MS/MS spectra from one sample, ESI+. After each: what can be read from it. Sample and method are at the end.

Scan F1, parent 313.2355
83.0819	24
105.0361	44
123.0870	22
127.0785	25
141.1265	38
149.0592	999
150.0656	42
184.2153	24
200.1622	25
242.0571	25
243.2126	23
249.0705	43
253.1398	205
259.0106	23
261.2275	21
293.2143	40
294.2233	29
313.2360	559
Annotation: Best ion formula, uncertain: C18H33O4+. A better scan would help confirm this. Retention 331 s.

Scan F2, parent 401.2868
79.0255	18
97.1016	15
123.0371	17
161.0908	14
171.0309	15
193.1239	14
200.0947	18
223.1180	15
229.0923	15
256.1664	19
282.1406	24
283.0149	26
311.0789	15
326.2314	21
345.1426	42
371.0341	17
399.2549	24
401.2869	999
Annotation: Best ion formula, uncertain: C20H42NaO6+. This ion alone may not settle the call. Retention 335 s.

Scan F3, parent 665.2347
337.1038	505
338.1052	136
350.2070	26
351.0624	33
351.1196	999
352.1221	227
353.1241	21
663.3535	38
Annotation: Candidate ion formulas, none certain: C34H37N2O12+ 0.08. Retention 335 s.

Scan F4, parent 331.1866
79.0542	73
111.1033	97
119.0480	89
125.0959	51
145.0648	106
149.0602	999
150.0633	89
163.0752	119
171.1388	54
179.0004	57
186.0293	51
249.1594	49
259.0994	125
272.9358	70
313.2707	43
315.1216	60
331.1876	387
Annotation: Best ion formula, uncertain: C18H28NaO4+. A better scan would help confirm this. Retention 338 s.

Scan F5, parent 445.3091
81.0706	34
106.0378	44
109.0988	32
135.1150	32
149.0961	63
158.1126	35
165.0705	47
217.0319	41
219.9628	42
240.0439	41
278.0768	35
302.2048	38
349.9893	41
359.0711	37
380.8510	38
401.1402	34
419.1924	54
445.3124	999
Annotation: Fragment formulas: 165.0705 C13H9+, 149.0961 C10H13O+, 81.0706 C6H9+. [M+H]+ of C31H40O2; best candidate, uncertain: Menaquinone-4, CC(C)=CCCC(C)=CCCC(C)=CCCC(C)=CCC1=C(C)C(=O)c2ccccc2C1=O. Retention 339 s.

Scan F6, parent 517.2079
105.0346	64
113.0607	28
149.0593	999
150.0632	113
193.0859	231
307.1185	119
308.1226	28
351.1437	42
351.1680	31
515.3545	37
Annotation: Best ion formula, uncertain: C27H33O10+. A better scan would help confirm this. Retention 339 s.

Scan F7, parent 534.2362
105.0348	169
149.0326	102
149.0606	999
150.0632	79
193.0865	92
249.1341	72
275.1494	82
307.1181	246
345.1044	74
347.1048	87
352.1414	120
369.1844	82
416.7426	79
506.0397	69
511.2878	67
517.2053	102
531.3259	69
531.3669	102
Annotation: Best ion formula, uncertain: C27H36NO10+. A better scan would help confirm this. Retention 339 s.

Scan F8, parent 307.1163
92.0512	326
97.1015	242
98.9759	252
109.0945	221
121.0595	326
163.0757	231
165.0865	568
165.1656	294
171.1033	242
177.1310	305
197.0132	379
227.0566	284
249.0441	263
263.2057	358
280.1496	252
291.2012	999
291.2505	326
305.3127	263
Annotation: Best ion formula, uncertain: C16H19O6+. A better scan would help confirm this. Retention 340 s.

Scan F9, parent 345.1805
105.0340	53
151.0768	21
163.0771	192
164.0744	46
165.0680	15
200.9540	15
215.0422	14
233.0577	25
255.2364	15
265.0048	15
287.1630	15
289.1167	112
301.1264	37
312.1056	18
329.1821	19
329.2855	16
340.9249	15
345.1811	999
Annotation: Neutral losses: C4H8 to 289.1167. Best ion formula, uncertain: C19H25N2O4+. Retention 341 s.

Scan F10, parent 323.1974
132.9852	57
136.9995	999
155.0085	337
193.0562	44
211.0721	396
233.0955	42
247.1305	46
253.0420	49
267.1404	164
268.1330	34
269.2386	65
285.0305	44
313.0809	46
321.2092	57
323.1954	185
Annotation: Best ion formula, uncertain: C15H32O5P+. A better scan would help confirm this. Retention 341 s.
Candidates for C15H31O5P [M+H]+, with the chance of each: (1-dodecoxy-1-oxopropan-2-yl)phosphonic acid, CCCCCCCCCCCCOC(=O)C(C)P(=O)(O)O, p=16% | butyl 3-dibutoxyphosphorylpropanoate, CCCCOC(=O)CCP(=O)(OCCCC)OCCCC, p=4% | (3-dodecoxy-3-oxopropyl)phosphonic acid, CCCCCCCCCCCCOC(=O)CCP(=O)(O)O, p=3% | butyl 3-[bis[(2-methylpropan-2-yl)oxy]phosphoryl]propanoate, CCCCOC(=O)CCP(=O)(OC(C)(C)C)OC(C)(C)C, p=3% | not listed, p=74%

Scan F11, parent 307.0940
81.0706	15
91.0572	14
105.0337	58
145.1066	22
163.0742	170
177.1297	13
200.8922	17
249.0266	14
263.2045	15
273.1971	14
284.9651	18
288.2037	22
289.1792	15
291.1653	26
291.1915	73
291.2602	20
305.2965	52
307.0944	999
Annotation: Assigned ions: 163.0742 C10H11O2+, 105.0337 C7H5O+, 81.0706 C6H9+. Best ion formula, uncertain: C17H16NaO4+. Retention 342 s.

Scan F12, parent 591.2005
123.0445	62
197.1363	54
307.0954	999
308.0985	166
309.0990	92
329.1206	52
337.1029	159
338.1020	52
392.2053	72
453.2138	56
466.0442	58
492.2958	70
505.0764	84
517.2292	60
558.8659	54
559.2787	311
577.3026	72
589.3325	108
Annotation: Ion formula C34H32NaO8+; adduct and structure open. A better scan would help confirm this. Retention 342 s.

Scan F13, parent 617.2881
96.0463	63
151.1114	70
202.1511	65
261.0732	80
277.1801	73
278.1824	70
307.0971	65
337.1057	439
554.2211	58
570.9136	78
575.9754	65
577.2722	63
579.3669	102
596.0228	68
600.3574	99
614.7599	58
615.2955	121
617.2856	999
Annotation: Best ion formula, uncertain: C38H42NaO6+. This ion alone may not settle the call. Retention 343 s.

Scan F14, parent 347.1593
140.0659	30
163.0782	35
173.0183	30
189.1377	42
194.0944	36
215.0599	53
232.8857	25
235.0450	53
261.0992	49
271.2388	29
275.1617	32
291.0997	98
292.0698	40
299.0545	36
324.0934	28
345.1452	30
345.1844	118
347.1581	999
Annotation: Best ion formula, uncertain: C14H29NaO6P+. A better scan would help confirm this. Retention 345 s.

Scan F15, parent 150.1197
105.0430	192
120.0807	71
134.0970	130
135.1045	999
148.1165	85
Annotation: Not annotated. Retention 345 s.

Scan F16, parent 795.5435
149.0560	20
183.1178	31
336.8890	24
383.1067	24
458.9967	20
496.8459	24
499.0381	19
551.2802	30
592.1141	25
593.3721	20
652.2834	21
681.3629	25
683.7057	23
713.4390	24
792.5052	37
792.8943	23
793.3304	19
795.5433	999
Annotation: Ion formula C39H80NaO14+; adduct and structure open. This ion alone may not settle the call. Retention 345 s.

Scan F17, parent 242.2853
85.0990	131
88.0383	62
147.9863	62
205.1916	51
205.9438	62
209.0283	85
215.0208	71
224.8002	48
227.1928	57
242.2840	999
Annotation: Ion formula C16H36N+; adduct and structure open. A better scan would help confirm this. Retention 346 s.

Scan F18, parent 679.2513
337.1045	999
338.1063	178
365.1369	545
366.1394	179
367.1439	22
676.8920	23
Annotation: Candidate ion formulas, none certain: C33H44O13P+ 0.17; C38H40NaO10+ 0.09. Retention 350 s.

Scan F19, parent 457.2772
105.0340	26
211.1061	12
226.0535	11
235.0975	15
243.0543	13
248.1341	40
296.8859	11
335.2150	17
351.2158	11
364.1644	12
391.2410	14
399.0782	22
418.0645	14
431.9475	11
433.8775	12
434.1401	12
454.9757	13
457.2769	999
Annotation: Ion formula C22H42NaO8+; adduct and structure open. This ion alone may not settle the call. Retention 351 s.

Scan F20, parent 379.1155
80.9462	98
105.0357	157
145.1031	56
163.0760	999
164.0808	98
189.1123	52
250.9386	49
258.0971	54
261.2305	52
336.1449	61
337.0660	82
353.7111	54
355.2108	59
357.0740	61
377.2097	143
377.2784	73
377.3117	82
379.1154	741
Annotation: Best ion formula, uncertain: C20H20NaO6+. Retention 353 s.

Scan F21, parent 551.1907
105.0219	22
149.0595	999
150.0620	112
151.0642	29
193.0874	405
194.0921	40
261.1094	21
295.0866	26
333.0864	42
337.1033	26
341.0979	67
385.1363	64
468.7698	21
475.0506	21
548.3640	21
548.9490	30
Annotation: Likely formula C30H30O10 ([M+H]+, ion C30H31O10+). A better scan would help confirm this. Retention 354 s.
Candidates for C30H30O10 [M+H]+, with the chance of each: O=C(OCCOCCOC(=O)c1ccccc1C(=O)OCCOCCOC(=O)c1ccccc1)c1ccccc1 (in silico), p=14% | not listed, p=86%

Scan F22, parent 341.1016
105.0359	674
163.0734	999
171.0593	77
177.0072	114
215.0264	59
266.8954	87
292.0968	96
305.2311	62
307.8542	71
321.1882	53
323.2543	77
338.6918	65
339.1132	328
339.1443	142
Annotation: Best ion formula, uncertain: C19H17O6+. A better scan would help confirm this. Much of the strong signal is not assigned to this ion. Retention 354 s.

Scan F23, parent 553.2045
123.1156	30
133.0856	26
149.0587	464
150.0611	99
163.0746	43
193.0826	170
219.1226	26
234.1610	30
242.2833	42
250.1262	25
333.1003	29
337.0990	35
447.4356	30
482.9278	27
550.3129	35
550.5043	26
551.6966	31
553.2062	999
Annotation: Best ion formula, uncertain: C28H34NaO10+. Retention 354 s.

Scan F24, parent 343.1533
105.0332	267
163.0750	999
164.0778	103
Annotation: Likely Di(propylene glycol) dibenzoate, CC(COCC(C)OC(=O)c1ccccc1)OC(=O)c1ccccc1 or a close isomer (C20H22O5, [M+H]+). Class: Benzene and substituted derivatives. Retention 356 s.
Candidates for C20H22O5 [M+H]+, with the chance of each: Di(propylene glycol) dibenzoate, CC(COCC(C)OC(=O)c1ccccc1)OC(=O)c1ccccc1, p=34% | 2-(2-benzoyloxypropoxy)propyl benzoate, CC(COC(=O)c1ccccc1)OCC(C)OC(=O)c1ccccc1, p=11% | 3-(3-benzoyloxypropoxy)propyl benzoate, O=C(OCCCOCCCOC(=O)c1ccccc1)c1ccccc1, p=10% | 2-(1-benzoyloxypropan-2-yloxy)propyl benzoate, CC(COC(=O)c1ccccc1)OC(C)COC(=O)c1ccccc1, p=9% | not listed, p=36%

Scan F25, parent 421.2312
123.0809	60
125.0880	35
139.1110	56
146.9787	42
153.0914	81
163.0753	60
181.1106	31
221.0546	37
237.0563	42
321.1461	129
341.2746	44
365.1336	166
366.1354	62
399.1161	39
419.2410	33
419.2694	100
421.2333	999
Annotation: Best ion formula, uncertain: C18H39NaO7P+. Retention 360 s.

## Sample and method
Source: Homo sapiens
Instrument: maXis
Material: feces
Project: Danone fermentation study
Tags: fecal, fermentation, fermented foods
Accession: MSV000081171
